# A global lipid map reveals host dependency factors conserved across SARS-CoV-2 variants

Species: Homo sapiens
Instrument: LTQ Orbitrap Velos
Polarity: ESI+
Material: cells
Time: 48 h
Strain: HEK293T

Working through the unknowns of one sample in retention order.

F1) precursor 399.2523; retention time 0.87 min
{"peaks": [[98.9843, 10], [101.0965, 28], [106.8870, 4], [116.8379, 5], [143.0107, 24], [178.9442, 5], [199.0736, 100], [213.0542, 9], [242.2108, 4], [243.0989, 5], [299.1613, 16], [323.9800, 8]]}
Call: Likely Tri(butoxyethyl)phosphate, CCCCOCCOP(=O)(OCCOCCCC)OCCOCCCC (C18H39O7P, [M+H]+). Likely class: Organic phosphoric acids and derivatives.
Peaks:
m/z 98.9843 H4O4P+
m/z 101.0965 C6H13O+ (*CCOCCCC)
m/z 143.0107 C2H8O5P+
m/z 199.0736 C6H16O5P+
Ranked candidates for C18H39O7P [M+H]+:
Tri(butoxyethyl)phosphate, CCCCOCCOP(=O)(OCCOCCCC)OCCOCCCC, p=89%
other, p=11%

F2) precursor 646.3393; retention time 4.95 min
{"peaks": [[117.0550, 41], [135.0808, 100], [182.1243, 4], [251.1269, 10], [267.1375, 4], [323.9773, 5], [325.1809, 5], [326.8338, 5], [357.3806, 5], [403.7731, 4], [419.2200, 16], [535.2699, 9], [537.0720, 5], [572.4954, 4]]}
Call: Fragments with one fitting formula: 135.0808 C9H11O+, 117.0550 C5H9O3+. No confident formula. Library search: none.

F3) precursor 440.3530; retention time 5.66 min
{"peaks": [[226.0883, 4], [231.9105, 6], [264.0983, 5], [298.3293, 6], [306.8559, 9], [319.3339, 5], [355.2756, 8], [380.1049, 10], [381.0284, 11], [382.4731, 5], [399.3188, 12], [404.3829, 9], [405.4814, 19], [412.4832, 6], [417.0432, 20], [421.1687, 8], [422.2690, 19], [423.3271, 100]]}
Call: Ion formula probably C29H46NO2+.
Peaks:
m/z 423.3271 C29H43O2+ (loss of NH3)

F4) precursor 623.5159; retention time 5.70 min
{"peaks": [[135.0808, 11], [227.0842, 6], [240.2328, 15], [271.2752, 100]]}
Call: Tentative formulas, best first: C40H67N2O3+ (score 0.86, explains 75%). If right, neutral C40H66N2O3, [M+H]+. Assuming C40H67N2O3+: fragment formulas: 271.2752 C16H35N2O+, 240.2328 C15H30NO+, 135.0808 C9H11O+. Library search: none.

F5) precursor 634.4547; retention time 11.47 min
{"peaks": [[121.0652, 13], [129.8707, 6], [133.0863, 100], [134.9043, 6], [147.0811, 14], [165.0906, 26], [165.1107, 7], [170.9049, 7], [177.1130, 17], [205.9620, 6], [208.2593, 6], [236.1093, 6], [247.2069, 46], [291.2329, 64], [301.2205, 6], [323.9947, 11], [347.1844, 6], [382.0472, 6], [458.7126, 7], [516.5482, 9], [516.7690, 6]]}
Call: Fragments with one fitting formula: 133.0863 C6H13O3+, 121.0652 C8H9O+. No confident formula. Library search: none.

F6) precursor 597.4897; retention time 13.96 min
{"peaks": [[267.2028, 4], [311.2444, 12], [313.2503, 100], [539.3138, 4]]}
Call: Ion formula probably C39H65O4+.

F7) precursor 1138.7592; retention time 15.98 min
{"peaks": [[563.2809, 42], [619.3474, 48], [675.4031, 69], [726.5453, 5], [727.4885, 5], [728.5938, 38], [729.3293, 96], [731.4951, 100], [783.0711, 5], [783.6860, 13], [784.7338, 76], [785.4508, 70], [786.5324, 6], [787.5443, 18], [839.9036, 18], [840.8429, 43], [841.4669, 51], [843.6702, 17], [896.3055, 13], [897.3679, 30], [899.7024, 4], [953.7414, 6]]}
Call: Ion formula probably C54H100N13O13+.
Peaks:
m/z 729.3293 C27H45N12O12+
m/z 783.6860 C47H87N6O3+
m/z 785.4508 C29H61N12O13+
m/z 841.4669 C38H65N8O13+

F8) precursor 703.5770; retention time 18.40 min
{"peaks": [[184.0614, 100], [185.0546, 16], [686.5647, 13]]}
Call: Ion formula probably C39H80N2O6P+.
